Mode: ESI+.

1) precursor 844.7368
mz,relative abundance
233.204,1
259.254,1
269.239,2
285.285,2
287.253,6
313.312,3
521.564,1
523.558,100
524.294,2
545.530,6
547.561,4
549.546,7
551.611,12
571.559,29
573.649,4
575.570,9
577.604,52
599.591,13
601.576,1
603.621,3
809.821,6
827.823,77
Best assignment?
Tentative composition C53H98NO6+. Elutes at 27.2 min.

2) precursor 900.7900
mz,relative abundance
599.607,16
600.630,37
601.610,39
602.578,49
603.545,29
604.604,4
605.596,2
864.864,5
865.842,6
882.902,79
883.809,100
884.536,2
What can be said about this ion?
Tentative composition C57H104NO6+. What was isolated is the M+2 isotope of that ion. Elutes at 27.3 min.

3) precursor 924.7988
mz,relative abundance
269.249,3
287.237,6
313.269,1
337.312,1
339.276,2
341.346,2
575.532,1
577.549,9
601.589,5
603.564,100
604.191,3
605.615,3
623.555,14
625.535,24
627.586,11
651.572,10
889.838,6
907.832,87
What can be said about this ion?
Tentative composition C59H106NO6+. A better scan would help confirm this. Elutes at 27.7 min.

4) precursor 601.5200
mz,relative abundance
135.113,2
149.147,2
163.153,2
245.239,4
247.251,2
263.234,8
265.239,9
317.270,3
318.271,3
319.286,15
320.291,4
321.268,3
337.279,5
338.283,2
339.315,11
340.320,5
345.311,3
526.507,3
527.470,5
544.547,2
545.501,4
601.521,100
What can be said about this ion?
Tentative composition C39H69O4+. A better scan would help confirm this. Elutes at 27.5 min.

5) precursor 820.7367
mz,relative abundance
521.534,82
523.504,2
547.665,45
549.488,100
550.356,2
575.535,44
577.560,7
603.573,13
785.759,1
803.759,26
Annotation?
Tentative composition C51H98NO6+. Elutes at 27.2 min.

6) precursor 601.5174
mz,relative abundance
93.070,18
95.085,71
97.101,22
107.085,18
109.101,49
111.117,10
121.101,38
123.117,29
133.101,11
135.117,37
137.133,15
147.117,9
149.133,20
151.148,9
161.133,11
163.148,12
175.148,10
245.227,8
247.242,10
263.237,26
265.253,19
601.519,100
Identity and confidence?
Tentative composition C39H69O4+. Elutes at 27.3 min.
Peak assignments: m/z 93.070 C7H9+; m/z 95.085 C7H11+; m/z 97.101 C7H13+; m/z 107.085 C8H11+; m/z 109.101 C8H13+; m/z 111.117 C8H15+; m/z 121.101 C9H13+; m/z 123.117 C9H15+; m/z 133.101 C10H13+; m/z 135.117 C10H15+; m/z 137.133 C10H17+; m/z 147.117 C11H15+; m/z 149.133 C11H17+; m/z 151.148 C11H19+; m/z 161.133 C12H17+; m/z 163.148 C12H19+; m/z 175.148 C13H19+; m/z 245.227 C18H29+; m/z 247.242 C18H31+; m/z 263.237 C18H31O+; m/z 265.253 C18H33O+; m/z 601.519 precursor

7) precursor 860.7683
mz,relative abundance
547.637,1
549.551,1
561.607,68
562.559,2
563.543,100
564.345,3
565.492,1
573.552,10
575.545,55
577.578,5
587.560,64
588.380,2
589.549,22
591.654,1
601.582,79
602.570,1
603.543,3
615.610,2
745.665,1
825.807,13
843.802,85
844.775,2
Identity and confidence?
The ion is C54H102NO6+. A better scan would help confirm this. Elutes at 27.5 min.

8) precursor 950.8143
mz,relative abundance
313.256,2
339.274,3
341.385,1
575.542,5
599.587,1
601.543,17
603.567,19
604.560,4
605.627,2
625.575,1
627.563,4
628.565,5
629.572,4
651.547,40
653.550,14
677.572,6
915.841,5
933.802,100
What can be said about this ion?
Tentative composition C61H108NO6+. Elutes at 27.6 min.

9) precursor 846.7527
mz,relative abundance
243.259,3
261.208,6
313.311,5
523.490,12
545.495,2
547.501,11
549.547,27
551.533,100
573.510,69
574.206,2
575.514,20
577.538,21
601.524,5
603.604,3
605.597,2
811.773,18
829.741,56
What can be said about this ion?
Tentative composition C53H100NO6+. Elutes at 27.5 min.

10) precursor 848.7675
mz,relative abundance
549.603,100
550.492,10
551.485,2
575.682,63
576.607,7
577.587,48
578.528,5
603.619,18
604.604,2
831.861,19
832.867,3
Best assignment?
Tentative composition C53H102NO6+. Elutes at 27.7 min.

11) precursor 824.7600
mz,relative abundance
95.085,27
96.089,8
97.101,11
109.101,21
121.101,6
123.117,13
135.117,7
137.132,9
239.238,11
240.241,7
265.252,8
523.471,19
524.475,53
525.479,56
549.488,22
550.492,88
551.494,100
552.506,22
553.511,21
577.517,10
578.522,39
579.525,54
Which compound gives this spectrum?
Tentative composition C51H100NO6+. What was isolated is the M+2 isotope of that ion. Elutes at 27.7 min.

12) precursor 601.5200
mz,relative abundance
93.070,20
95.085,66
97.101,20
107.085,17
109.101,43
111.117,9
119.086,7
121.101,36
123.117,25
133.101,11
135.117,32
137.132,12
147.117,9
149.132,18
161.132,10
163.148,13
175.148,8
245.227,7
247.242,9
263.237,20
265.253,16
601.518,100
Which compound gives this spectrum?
Likely formula C39H70O5 ([M+H-H2O]+, ion C39H69O4+). Elutes at 27.5 min.
Peak assignments: m/z 93.070 C7H9+; m/z 95.085 C7H11+; m/z 97.101 C7H13+; m/z 107.085 C8H11+; m/z 109.101 C8H13+; m/z 111.117 C8H15+; m/z 119.086 C9H11+; m/z 121.101 C9H13+; m/z 123.117 C9H15+; m/z 133.101 C10H13+; m/z 135.117 C10H15+; m/z 137.132 C10H17+; m/z 147.117 C11H15+; m/z 149.132 C11H17+; m/z 161.132 C12H17+; m/z 163.148 C12H19+; m/z 175.148 C13H19+; m/z 245.227 C18H29+; m/z 247.242 C18H31+; m/z 263.237 C18H31O+; m/z 265.253 C18H33O+; m/z 601.518 precursor

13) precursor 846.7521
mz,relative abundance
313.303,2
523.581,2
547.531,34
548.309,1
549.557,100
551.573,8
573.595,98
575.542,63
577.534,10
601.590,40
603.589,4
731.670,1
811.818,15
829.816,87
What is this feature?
Tentative composition C53H100NO6+. Elutes at 27.4 min.

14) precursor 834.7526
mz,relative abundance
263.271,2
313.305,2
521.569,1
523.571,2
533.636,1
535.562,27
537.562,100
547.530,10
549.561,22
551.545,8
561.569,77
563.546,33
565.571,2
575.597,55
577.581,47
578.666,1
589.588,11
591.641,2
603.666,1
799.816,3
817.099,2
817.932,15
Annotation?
Tentative composition C52H100NO6+. A better scan would help confirm this. Elutes at 27.6 min.

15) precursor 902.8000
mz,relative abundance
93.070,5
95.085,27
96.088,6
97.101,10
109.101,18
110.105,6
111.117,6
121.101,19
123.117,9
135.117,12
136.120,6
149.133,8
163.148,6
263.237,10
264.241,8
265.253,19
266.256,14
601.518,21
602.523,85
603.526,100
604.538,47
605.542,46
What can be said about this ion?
Small ions: 163.148 C12H19+, 149.133 C11H17+, 135.117 C10H15+, 123.117 C9H15+, 121.101 C9H13+, 111.117 C8H15+, 109.101 C8H13+, 97.101 C7H13+, 95.085 C7H11+, 93.070 C7H9+. Elutes at 27.8 min.

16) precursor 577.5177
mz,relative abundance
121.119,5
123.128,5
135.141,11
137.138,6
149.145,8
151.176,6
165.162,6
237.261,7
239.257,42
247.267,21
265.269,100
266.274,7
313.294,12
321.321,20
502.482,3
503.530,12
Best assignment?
The ion is C37H69O4+. A better scan would help confirm this. Elutes at 27.6 min.

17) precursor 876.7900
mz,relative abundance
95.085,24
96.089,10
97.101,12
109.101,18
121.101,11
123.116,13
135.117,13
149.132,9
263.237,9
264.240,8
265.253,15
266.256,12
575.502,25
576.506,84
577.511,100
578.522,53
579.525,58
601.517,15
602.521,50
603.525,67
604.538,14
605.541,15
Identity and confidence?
Tentative composition C55H104NO6+. What was isolated is the M+2 isotope of that ion. Elutes at 27.7 min.

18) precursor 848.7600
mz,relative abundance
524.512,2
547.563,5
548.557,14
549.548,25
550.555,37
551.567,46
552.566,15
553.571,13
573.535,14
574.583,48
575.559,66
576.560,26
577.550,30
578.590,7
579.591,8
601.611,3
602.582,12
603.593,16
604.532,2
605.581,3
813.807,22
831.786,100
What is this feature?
Tentative composition C53H100NO6+. What was isolated is the M+2 isotope of that ion. Elutes at 27.4 min.

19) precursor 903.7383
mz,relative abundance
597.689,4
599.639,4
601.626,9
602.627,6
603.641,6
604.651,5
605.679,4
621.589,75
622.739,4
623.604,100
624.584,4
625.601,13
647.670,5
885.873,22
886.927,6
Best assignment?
The ion is C57H100NaO6+. A better scan would help confirm this. Elutes at 27.4 min.

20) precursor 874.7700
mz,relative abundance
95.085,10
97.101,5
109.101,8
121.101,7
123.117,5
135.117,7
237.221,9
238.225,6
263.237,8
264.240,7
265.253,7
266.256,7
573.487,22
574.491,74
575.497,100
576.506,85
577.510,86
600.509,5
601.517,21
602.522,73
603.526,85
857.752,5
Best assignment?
Small ions: 135.117 C10H15+, 123.117 C9H15+, 121.101 C9H13+, 109.101 C8H13+, 95.085 C7H11+. Elutes at 27.3 min.

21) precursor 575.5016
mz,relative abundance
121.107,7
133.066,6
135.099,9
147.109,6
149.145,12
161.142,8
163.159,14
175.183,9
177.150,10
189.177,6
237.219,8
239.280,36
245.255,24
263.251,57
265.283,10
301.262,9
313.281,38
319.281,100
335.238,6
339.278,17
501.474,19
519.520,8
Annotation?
The ion is C37H67O4+. A better scan would help confirm this. Elutes at 27.4 min.

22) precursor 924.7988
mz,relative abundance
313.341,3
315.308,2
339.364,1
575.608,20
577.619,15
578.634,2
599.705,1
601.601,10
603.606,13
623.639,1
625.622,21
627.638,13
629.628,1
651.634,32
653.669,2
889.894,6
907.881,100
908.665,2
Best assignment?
Tentative composition C59H106NO6+. Elutes at 27.6 min.

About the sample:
MS platform: LTQ Velos ETD
Study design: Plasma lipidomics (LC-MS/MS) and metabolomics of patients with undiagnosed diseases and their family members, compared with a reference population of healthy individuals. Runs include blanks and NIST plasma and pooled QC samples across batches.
Method: LC-MS/MS lipidomics, positive mode
Run type: pooled QC
Data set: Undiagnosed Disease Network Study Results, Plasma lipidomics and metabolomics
